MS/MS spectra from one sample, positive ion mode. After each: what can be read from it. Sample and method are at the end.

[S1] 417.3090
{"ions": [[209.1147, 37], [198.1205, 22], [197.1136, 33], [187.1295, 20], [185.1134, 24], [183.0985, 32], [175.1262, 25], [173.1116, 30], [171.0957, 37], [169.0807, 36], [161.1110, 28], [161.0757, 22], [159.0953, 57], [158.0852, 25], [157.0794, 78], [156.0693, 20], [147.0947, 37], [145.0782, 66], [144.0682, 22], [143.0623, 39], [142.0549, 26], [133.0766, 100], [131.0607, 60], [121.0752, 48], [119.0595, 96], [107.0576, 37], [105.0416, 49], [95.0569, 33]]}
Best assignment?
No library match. Formula: undetermined. By mass alone: 133.0766 C8H9N2+, 131.0607 C8H7N2+. Eluted at 6.6 min.

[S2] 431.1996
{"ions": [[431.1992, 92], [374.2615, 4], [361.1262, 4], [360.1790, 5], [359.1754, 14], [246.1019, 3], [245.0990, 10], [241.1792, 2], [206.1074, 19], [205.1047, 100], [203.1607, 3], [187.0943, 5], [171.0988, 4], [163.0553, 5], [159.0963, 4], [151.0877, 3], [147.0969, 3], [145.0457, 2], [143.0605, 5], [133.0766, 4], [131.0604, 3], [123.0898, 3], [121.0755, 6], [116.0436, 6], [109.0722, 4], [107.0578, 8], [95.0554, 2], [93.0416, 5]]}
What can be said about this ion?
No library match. Formula: undetermined. By mass alone: 143.0605 C9H7N2+, 121.0755 C7H9N2+. Eluted at 3.3 min.

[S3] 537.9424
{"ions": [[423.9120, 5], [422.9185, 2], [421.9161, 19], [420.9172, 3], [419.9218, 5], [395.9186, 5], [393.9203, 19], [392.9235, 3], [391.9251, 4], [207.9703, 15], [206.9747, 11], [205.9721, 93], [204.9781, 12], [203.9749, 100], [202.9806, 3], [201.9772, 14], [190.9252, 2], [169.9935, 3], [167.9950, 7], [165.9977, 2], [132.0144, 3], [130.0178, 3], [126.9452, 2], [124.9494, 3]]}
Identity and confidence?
Reads as inorganic or metal-containing ion. Eluted at 2.8 min.

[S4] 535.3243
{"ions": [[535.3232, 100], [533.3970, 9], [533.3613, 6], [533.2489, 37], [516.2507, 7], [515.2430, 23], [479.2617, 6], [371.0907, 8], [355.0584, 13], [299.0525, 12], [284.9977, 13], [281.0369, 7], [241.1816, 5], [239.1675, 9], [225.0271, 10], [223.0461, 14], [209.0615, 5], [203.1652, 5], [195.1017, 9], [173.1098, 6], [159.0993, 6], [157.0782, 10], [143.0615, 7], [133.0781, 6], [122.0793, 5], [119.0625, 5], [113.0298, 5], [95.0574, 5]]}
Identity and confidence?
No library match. Formula: undetermined. Losses from the precursor: C4H8 to 479.2617. Eluted at 5.3 min.

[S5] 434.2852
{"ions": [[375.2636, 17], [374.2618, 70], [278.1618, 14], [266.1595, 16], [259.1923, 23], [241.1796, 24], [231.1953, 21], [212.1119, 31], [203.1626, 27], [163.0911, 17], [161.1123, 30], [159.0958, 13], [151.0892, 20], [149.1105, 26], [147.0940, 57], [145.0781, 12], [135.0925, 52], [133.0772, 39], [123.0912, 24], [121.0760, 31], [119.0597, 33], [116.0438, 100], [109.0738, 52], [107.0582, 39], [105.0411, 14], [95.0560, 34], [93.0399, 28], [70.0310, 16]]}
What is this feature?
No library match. Formula: undetermined. By mass alone: 123.0912 C7H11N2+, 121.0760 C7H9N2+. Eluted at 3.3 min.

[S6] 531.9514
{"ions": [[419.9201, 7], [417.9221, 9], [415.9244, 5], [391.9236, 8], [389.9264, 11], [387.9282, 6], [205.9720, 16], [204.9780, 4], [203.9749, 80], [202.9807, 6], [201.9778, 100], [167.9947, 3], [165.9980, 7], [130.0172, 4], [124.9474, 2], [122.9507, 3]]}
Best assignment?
Reads as inorganic or metal-containing ion. Eluted at 2.8 min.

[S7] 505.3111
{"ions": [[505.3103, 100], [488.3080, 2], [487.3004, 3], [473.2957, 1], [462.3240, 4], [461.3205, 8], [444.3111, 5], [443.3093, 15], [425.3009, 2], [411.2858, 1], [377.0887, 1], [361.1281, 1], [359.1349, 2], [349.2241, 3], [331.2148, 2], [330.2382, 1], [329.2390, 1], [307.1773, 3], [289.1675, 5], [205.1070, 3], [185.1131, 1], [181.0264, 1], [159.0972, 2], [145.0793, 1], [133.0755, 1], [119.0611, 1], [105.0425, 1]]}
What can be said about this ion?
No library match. Formula: undetermined. Losses from the precursor: H2O to 487.3004, CO2 to 461.3205. By mass alone: 133.0755 C8H9N2+. Eluted at 3.3 min.

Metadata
Organism: Moorena bouillonii
MS platform: impact HD
Shrimp association: nonshrimp
Extract: dichloromethane-methanol (2:1)
Setting: Solomon Islands
Material: cyanobacterial biomass
Study: Moorena bouillonii extracts
Tags: Cyanobacterium, Moorena bouillonii
